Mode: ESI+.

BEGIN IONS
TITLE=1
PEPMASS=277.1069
207.0651 100 C11H11O4+ loss of C4H6O
159.0436 92 C10H7O2+
177.0546 44 C10H9O3+
193.0495 28 C10H9O4+ loss of C5H8O
208.0678 11
160.0477 7
91.0539 6 C7H7+
103.0545 6 C8H7+
178.0568 6
165.0542 5 C9H9O3+
131.0488 5 C9H7O+
275.1553 5
179.0703 5 C10H11O3+ loss of C5H6O2
229.0851 5 C14H13O3+ loss of CH4O2
161.0592 4 C10H9O2+
END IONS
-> Likely formula C15H16O5 ([M+H]+, ion C15H17O5+). Likely class: Isocoumarans. Retention time: 3.7 min.
Possible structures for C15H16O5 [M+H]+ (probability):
  COc1c(C)c2c(c(O)c1CC=C(C)C=O)C(=O)OC2, p=0.44
  C=CCc1c(OC)c(C)c2c(c1OC(C)=O)C(=O)OC2, p=0.09
  something else, p=0.47

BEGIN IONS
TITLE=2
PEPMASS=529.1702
207.0649 100 C11H11O4+
163.0388 58 C9H7O3+
179.0334 46 C9H7O4+
191.0339 31 C10H7O4+
192.0407 16 C10H8O4+•
273.1115 16 C16H17O4+
379.0811 15 C21H15O7+
208.0682 13
397.0936 13
193.0486 11 C10H9O4+
219.0649 10 C12H11O4+
303.1234 10
301.1059 9 C17H17O5+
195.0653 9 C10H11O4+
177.0541 7 C10H9O3+
159.0446 7
275.1275 6 C16H19O4+
285.1116 6 C17H17O4+
511.1610 5
221.0454 5
180.0365 5
451.1398 5
END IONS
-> Tentatively COc1c(C)c2c(c(O)c1CC=C(C)CCC(=O)OC1c3cc(O)cc(O)c3C(=O)OC1(C)O)C(=O)OC2 (C27H28O11, [M+H]+). Retention time: 3.9 min.
Possible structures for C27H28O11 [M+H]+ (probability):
  COc1c(C)c2c(c(O)c1CC=C(C)CCC(=O)OC1c3cc(O)cc(O)c3C(=O)OC1(C)O)C(=O)OC2, p=0.67
  something else, p=0.33

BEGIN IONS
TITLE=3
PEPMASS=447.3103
269.1901 100 C19H25O+
271.2058 51 C19H27O+
289.2160 47 C19H29O2+
287.2011 39
251.1795 34
409.2721 19
270.1933 18
145.1011 18 C11H13+
253.1960 17
411.2902 16
157.1002 16 C12H13+
429.2987 16 C27H41O4+ loss of H2O
159.1149 14
163.0374 12
239.0379 11
107.0858 11 C8H11+
325.0691 10
252.1853 10
147.1161 10 C11H15+
171.1160 10 C13H15+
209.1345 10
191.0328 9 C10H7O4+
END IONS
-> Likely formula C27H42O5 ([M+H]+, ion C27H43O5+). Likely class: Steroids and steroid derivatives. Retention time: 3.9 min.

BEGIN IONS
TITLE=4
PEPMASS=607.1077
231.0287 100 C12H7O5+
243.0286 37 C13H7O5+
259.0605 34
215.0343 33 C12H7O4+
457.0562 18
513.0447 18
232.0316 14
247.0605 14
303.0500 11 C15H11O7+
255.0291 11
485.0488 11
244.0353 11 C13H8O5+•
273.0392 10 C14H9O6+
271.0237 10
287.0552 10 C15H11O6+
429.0607 10 C24H13O8+
317.1362 8
458.0618 7
275.0534 6 C14H11O6+
274.0459 6
216.0394 6
261.0389 6 C13H9O6+
END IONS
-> Tentatively Xanthoepocin 130120, COC12OC1(C13OC1(OC)C(=O)c1cc4cc(C)oc(=O)c4c(O)c1C3O)C(O)c1c(cc3cc(C)oc(=O)c3c1O)C2=O (C30H22O14, [M+H]+). Retention time: 3.9 min.
Possible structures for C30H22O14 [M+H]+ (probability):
  Xanthoepocin 130120, COC12OC1(C13OC1(OC)C(=O)c1cc4cc(C)oc(=O)c4c(O)c1C3O)C(O)c1c(cc3cc(C)oc(=O)c3c1O)C2=O, p=0.55
  Diaporine, COC12OC1(C13OC1(OC)C(=O)c1cc4oc(C)cc(=O)c4c(O)c1C3O)C(O)c1c(cc3oc(C)cc(=O)c3c1O)C2=O, p=0.28
  something else, p=0.17

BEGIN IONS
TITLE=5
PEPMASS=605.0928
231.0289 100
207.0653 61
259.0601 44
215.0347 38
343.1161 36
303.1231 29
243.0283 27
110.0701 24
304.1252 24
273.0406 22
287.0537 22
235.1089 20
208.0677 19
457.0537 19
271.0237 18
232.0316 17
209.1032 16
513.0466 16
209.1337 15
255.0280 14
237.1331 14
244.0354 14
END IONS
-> Composition C30H21O14+; not identified further. Retention time: 4.0 min.

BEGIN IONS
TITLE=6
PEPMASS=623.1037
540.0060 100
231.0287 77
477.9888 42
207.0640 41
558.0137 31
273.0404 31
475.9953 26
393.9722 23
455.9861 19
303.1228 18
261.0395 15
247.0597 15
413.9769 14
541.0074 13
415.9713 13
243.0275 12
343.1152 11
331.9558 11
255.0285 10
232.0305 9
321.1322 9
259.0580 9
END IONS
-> Best ion formula, uncertain: C30H23O15+. This ion alone may not settle the call. Retention time: 4.0 min.

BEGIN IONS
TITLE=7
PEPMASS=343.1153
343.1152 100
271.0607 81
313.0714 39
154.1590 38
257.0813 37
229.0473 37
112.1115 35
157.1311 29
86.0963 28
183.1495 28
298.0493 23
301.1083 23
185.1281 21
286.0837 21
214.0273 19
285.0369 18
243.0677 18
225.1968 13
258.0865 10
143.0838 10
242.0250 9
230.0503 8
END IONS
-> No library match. No formula scored well. Small ions: 112.1115 C7H14N+, 86.0963 C5H12N+. Possible markers: 86.0963 (leucine or isoleucine immonium). Retention time: 4.0 min.

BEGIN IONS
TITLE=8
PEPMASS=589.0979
259.0604 100
247.0596 59 C13H11O5+
231.0282 29 C12H7O5+
313.0350 18
260.0628 14
217.0488 12 C12H9O4+
243.0285 12 C13H7O5+
215.0332 12 C12H7O4+
275.0551 11 C14H11O6+
287.0542 11 C15H11O6+
331.0452 9
244.0356 8
273.0402 7
248.0645 7
529.0776 7
216.0408 6
245.0442 5 C13H9O5+
469.0580 5
269.0454 5
571.0876 4
END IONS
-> Composition C30H21O13+; not identified further. Likely class: Naphthopyrans. Retention time: 4.1 min.
Possible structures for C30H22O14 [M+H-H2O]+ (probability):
  Xanthoepocin 130120, COC12OC1(C13OC1(OC)C(=O)c1cc4cc(C)oc(=O)c4c(O)c1C3O)C(O)c1c(cc3cc(C)oc(=O)c3c1O)C2=O, p=0.30
  Diaporine, COC12OC1(C13OC1(OC)C(=O)c1cc4oc(C)cc(=O)c4c(O)c1C3O)C(O)c1c(cc3oc(C)cc(=O)c3c1O)C2=O, p=0.03
  something else, p=0.67

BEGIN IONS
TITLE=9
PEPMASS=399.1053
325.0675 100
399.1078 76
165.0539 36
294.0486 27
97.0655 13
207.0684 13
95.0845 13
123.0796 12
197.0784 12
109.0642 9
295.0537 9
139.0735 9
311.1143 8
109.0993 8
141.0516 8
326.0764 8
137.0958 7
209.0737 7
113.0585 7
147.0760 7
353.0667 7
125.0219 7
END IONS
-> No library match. No formula scored well. Small ions: 147.0760 C5H11N2O3+, 137.0958 C9H13O+, 109.0642 C7H9O+. Retention time: 4.3 min.

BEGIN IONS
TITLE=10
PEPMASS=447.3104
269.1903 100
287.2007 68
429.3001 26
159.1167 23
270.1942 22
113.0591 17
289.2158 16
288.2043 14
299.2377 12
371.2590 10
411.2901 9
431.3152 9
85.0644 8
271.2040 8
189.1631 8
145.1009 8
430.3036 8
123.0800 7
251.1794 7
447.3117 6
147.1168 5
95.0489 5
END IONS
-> Likely formula C27H42O5 ([M+H]+, ion C27H43O5+). Retention time: 4.3 min.

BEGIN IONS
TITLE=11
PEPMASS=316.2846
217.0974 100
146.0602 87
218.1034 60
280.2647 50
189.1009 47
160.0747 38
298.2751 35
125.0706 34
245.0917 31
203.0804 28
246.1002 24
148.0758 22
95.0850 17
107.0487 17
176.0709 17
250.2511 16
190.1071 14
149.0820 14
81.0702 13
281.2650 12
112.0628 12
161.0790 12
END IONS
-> Best ion formula, uncertain: C18H38NO3+. A better scan would help confirm this. Some main peaks are unassigned, so the spectrum may be mixed. Retention time: 4.3 min.

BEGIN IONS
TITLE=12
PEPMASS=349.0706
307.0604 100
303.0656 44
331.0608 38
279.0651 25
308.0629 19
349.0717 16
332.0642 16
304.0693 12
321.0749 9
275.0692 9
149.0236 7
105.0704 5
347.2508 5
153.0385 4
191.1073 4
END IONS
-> Likely formula C20H12O6 ([M+H]+, ion C20H13O6+). Retention time: 4.3 min.

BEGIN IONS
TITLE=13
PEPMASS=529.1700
207.0648 100 C11H11O4+
195.0658 22
303.1230 12
208.0686 11
275.1272 10 C16H19O4+
285.1098 7
321.1344 4
159.0437 4 C10H7O2+
END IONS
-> Likely formula C27H28O11 ([M+H]+, ion C27H29O11+). This ion alone may not settle the call. Retention time: 4.4 min.

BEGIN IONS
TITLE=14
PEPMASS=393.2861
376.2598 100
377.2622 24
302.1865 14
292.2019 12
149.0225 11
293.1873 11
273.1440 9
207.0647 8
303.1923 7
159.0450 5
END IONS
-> Composition C21H37N4O3+; not identified further. Retention time: 4.4 min.

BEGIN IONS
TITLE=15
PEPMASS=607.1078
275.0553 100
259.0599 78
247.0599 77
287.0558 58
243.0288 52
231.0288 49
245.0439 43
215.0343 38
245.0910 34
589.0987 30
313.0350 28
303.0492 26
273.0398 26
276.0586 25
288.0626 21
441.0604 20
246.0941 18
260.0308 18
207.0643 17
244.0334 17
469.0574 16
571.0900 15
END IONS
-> Composition C30H23O14+; not identified further. Retention time: 4.7 min.

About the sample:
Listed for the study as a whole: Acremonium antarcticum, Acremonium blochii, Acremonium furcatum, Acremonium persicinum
Mass spectrometer: impact HD
Preparation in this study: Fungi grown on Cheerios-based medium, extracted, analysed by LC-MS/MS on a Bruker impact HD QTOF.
Method: LC-MS/MS, Bruker impact HD
Medium: Cheerios-based medium
Title: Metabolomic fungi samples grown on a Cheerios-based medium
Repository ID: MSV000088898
